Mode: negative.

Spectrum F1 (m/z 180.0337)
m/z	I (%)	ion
79.9573	78
116.0719	58	C5H10NO2-
180.0339	100	C5H10NO4S- precursor
ID: Likely formula C5H11NO4S ([M-H]-, ion C5H10NO4S-). Confidence 0.99.
Candidates for C5H11NO4S [M-H]-, with the chance of each: 0.15 CC(C)C(N)C(=O)S(=O)(=O)O (in silico); 0.06 diethylamino(oxo)methanesulfonic acid, CCN(CC)C(=O)S(=O)(=O)O; 0.04 Acamprosate, CC(=O)NCCCS(=O)(=O)O; 0.03 2-(propanoylamino)ethanesulfonic acid, CCC(=O)NCCS(=O)(=O)O; 0.72 something else

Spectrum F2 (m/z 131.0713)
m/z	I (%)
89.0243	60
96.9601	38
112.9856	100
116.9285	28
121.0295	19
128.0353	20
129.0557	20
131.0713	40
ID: The ion is C6H11O3-. Much of the strong signal is not assigned to this ion.

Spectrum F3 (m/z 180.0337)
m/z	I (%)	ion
79.9573	82
116.0718	63	C5H10NO2-
180.0336	100	C5H10NO4S- precursor
ID: Likely formula C5H11NO4S ([M-H]-, ion C5H10NO4S-). Confidence 0.99.
Candidates for C5H11NO4S [M-H]-, with the chance of each: 0.15 CC(C)C(N)C(=O)S(=O)(=O)O (in silico); 0.06 diethylamino(oxo)methanesulfonic acid, CCN(CC)C(=O)S(=O)(=O)O; 0.04 Acamprosate, CC(=O)NCCCS(=O)(=O)O; 0.03 2-(propanoylamino)ethanesulfonic acid, CCC(=O)NCCS(=O)(=O)O; 0.72 something else

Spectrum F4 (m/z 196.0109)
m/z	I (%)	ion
79.9573	100
132.0489	26	C5H10NOS-
196.0108	89	C5H10NO3S2- precursor
ID: Likely formula C5H11NO3S2 ([M-H]-, ion C5H10NO3S2-). Confidence 0.96.
Candidates for C5H11NO3S2 [M-H]-, with the chance of each: 0.15 CCN(CC)C(=S)S(=O)(=O)O (in silico); 0.85 something else

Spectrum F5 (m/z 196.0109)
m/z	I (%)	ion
79.9573	93
132.0490	32	C5H10NOS-
196.0111	100	C5H10NO3S2- precursor
ID: Likely formula C5H11NO3S2 ([M-H]-, ion C5H10NO3S2-). Confidence 0.96.
Candidates for C5H11NO3S2 [M-H]-, with the chance of each: 0.15 CCN(CC)C(=S)S(=O)(=O)O (in silico); 0.85 something else

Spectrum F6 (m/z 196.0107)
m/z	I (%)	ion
79.9573	100
132.0489	9	C5H10NOS-
196.0108	28	C5H10NO3S2- precursor
ID: Likely formula C5H11NO3S2 ([M-H]-, ion C5H10NO3S2-). Confidence 0.96.
Candidates for C5H11NO3S2 [M-H]-, with the chance of each: 0.15 CCN(CC)C(=S)S(=O)(=O)O (in silico); 0.85 something else

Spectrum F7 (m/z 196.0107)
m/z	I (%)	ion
79.9572	100
132.0490	38	C5H10NOS-
196.0110	98	C5H10NO3S2- precursor
ID: Likely formula C5H11NO3S2 ([M-H]-, ion C5H10NO3S2-). Confidence 0.96.
Candidates for C5H11NO3S2 [M-H]-, with the chance of each: 0.15 CCN(CC)C(=S)S(=O)(=O)O (in silico); 0.85 something else

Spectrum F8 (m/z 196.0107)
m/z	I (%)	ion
79.9573	100
132.0488	26	C5H10NOS-
196.0107	91	C5H10NO3S2- precursor
ID: Likely formula C5H11NO3S2 ([M-H]-, ion C5H10NO3S2-). Confidence 0.96.
Candidates for C5H11NO3S2 [M-H]-, with the chance of each: 0.15 CCN(CC)C(=S)S(=O)(=O)O (in silico); 0.85 something else

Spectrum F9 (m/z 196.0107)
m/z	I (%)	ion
79.9573	100
132.0490	24	C5H10NOS-
196.0109	89	C5H10NO3S2- precursor
ID: Likely formula C5H11NO3S2 ([M-H]-, ion C5H10NO3S2-). Confidence 0.96.
Candidates for C5H11NO3S2 [M-H]-, with the chance of each: 0.15 CCN(CC)C(=S)S(=O)(=O)O (in silico); 0.85 something else

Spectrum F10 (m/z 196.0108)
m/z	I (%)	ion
79.9573	100
132.0491	25	C5H10NOS-
196.0110	85	C5H10NO3S2- precursor
ID: Likely formula C5H11NO3S2 ([M-H]-, ion C5H10NO3S2-). Confidence 0.96.
Candidates for C5H11NO3S2 [M-H]-, with the chance of each: 0.15 CCN(CC)C(=S)S(=O)(=O)O (in silico); 0.85 something else

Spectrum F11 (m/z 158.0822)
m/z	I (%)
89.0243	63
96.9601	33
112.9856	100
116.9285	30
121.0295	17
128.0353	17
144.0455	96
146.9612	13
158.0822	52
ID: Fragments with one fitting formula: 128.0353 C5H6NO3-, 89.0243 C3H5O3-. Often a marker: 89.0243 (lactate); isomers are possible.

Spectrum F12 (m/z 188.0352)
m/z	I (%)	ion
141.8681	7
144.0455	100	C9H6NO-
188.0352	7	C10H6NO3- precursor
ID: Likely formula C10H7NO3 ([M-H]-, ion C10H6NO3-). Confidence 0.99.
Candidates for C10H7NO3 [M-H]-, with the chance of each: 0.36 Kynurenic acid, O=C(O)c1cc(=O)c2ccccc2[nH]1; 0.04 4-oxo-1H-quinoline-3-carboxylic acid, O=C(O)c1cnc2ccccc2c1O; 0.60 something else

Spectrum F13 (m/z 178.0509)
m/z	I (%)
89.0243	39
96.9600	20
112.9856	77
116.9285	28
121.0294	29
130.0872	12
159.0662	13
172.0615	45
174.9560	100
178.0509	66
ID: No annotation.

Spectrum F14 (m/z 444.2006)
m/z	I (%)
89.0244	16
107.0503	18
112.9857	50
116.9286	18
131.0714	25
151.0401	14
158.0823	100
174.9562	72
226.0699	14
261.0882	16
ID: Fragments with one fitting formula: 158.0823 C7H12NO3-, 131.0714 C6H11O3-, 107.0503 C7H7O-, 89.0244 C3H5O3-. Often a marker: 89.0244 (lactate); isomers are possible.

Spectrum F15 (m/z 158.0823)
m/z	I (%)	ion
114.0923	23	C6H12NO-
130.0872	7	C6H12NO2-
158.0821	100	C7H12NO3- precursor
ID: Likely formula C7H13NO3 ([M-H]-, ion C7H12NO3-). Confidence 0.99.
Candidates for C7H13NO3 [M-H]-, with the chance of each: 0.19 2-formamido-4-methylpentanoic acid, CC(C)CC(NC=O)C(=O)O; 0.10 2-formamido-3-methylpentanoic acid, CCC(C)C(NC=O)C(=O)O; 0.09 3-amino-5-methyl-2-oxohexanoic acid, CC(C)CC(N)C(=O)C(=O)O; 0.05 2-[formyl(methyl)amino]pentanoic acid, CCCC(C(=O)O)N(C)C=O; 0.57 something else

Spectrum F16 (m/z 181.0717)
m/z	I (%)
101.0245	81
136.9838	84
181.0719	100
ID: The ion is C6H13O6-. This scan alone may not settle the call.

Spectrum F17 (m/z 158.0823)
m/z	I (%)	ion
114.0925	24	C6H12NO-
130.0875	7	C6H12NO2-
158.0825	100	C7H12NO3- precursor
ID: Likely formula C7H13NO3 ([M-H]-, ion C7H12NO3-). Class: Carboxylic acids and derivatives. Confidence 0.99.
Candidates for C7H13NO3 [M-H]-, with the chance of each: 0.19 2-formamido-4-methylpentanoic acid, CC(C)CC(NC=O)C(=O)O; 0.10 2-formamido-3-methylpentanoic acid, CCC(C)C(NC=O)C(=O)O; 0.09 3-amino-5-methyl-2-oxohexanoic acid, CC(C)CC(N)C(=O)C(=O)O; 0.05 2-[formyl(methyl)amino]pentanoic acid, CCCC(C(=O)O)N(C)C=O; 0.57 something else

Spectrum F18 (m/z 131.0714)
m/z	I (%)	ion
69.0345	4	C4H5O-
85.0659	100	C5H9O-
131.0715	69	C6H11O3- precursor
ID: The ion is C6H11O3-. Confidence 1.00.

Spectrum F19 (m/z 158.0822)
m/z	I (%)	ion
114.0924	22	C6H12NO-
130.0874	7	C6H12NO2-
158.0822	100	C7H12NO3- precursor
ID: Likely formula C7H13NO3 ([M-H]-, ion C7H12NO3-). Confidence 0.99.
Candidates for C7H13NO3 [M-H]-, with the chance of each: 0.19 2-formamido-4-methylpentanoic acid, CC(C)CC(NC=O)C(=O)O; 0.10 2-formamido-3-methylpentanoic acid, CCC(C)C(NC=O)C(=O)O; 0.09 3-amino-5-methyl-2-oxohexanoic acid, CC(C)CC(N)C(=O)C(=O)O; 0.05 2-[formyl(methyl)amino]pentanoic acid, CCCC(C(=O)O)N(C)C=O; 0.57 something else

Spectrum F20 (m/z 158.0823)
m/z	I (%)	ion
114.0926	30	C6H12NO-
130.0872	8	C6H12NO2-
158.0825	100	C7H12NO3- precursor
ID: Likely formula C7H13NO3 ([M-H]-, ion C7H12NO3-). Confidence 0.99.
Candidates for C7H13NO3 [M-H]-, with the chance of each: 0.19 2-formamido-4-methylpentanoic acid, CC(C)CC(NC=O)C(=O)O; 0.10 2-formamido-3-methylpentanoic acid, CCC(C)C(NC=O)C(=O)O; 0.09 3-amino-5-methyl-2-oxohexanoic acid, CC(C)CC(N)C(=O)C(=O)O; 0.05 2-[formyl(methyl)amino]pentanoic acid, CCCC(C(=O)O)N(C)C=O; 0.57 something else

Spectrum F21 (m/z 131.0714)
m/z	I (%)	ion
69.0343	8	C4H5O-
85.0659	100	C5H9O-
131.0715	39	C6H11O3- precursor
ID: The ion is C6H11O3-. Class: Fatty Acyls. Confidence 1.00.

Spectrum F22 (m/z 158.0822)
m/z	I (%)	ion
114.0924	26	C6H12NO-
130.0875	10	C6H12NO2-
158.0823	100	C7H12NO3- precursor
ID: Likely formula C7H13NO3 ([M-H]-, ion C7H12NO3-). Class: Carboxylic acids and derivatives. Confidence 0.99.
Candidates for C7H13NO3 [M-H]-, with the chance of each: 0.19 2-formamido-4-methylpentanoic acid, CC(C)CC(NC=O)C(=O)O; 0.10 2-formamido-3-methylpentanoic acid, CCC(C)C(NC=O)C(=O)O; 0.09 3-amino-5-methyl-2-oxohexanoic acid, CC(C)CC(N)C(=O)C(=O)O; 0.05 2-[formyl(methyl)amino]pentanoic acid, CCCC(C(=O)O)N(C)C=O; 0.57 something else

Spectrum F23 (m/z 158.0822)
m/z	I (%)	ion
131.0713	100	C6H11O3-
132.0746	7
158.0822	43	C7H12NO3- precursor
ID: The ion is C7H12NO3-. Confidence 1.00.

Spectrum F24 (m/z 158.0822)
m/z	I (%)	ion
114.0925	22	C6H12NO-
130.0873	6	C6H12NO2-
158.0823	100	C7H12NO3- precursor
ID: Likely formula C7H13NO3 ([M-H]-, ion C7H12NO3-). Confidence 0.99.
Candidates for C7H13NO3 [M-H]-, with the chance of each: 0.19 2-formamido-4-methylpentanoic acid, CC(C)CC(NC=O)C(=O)O; 0.10 2-formamido-3-methylpentanoic acid, CCC(C)C(NC=O)C(=O)O; 0.09 3-amino-5-methyl-2-oxohexanoic acid, CC(C)CC(N)C(=O)C(=O)O; 0.05 2-[formyl(methyl)amino]pentanoic acid, CCCC(C(=O)O)N(C)C=O; 0.57 something else

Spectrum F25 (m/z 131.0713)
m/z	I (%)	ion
69.0343	8	C4H5O-
85.0658	100	C5H9O-
131.0715	43	C6H11O3- precursor
ID: The ion is C6H11O3-. Class: Fatty Acyls. Confidence 1.00.

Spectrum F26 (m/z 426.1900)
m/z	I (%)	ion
125.0973	87	C8H13O-
201.1135	95	C10H17O4-
426.1902	100	C17H33NO9P- precursor
ID: A weak lead: LPC 9:1;O2, C17H34NO9P, [M-H]-. Confidence 0.60.

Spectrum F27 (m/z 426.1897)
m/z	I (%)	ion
125.0973	84	C8H13O-
201.1134	100	C10H17O4-
426.1903	93	C17H33NO9P- precursor
ID: A weak lead: LPC 9:1;O2, C17H34NO9P, [M-H]-. Confidence 0.60.

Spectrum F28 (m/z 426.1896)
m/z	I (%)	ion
125.0970	85	C8H13O-
201.1131	98	C10H17O4-
426.1906	100	C17H33NO9P- precursor
ID: A weak lead: LPC 9:1;O2, C17H34NO9P, [M-H]-. Confidence 0.60.

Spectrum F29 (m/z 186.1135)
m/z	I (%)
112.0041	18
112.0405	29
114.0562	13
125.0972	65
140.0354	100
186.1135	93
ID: Tentative composition C9H16NO3-.

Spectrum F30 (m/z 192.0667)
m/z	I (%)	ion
61.9881	16
147.0453	36	C9H7O2-
192.0669	100	C10H10NO3- precursor
ID: The ion is C10H10NO3-. Confidence 1.00.
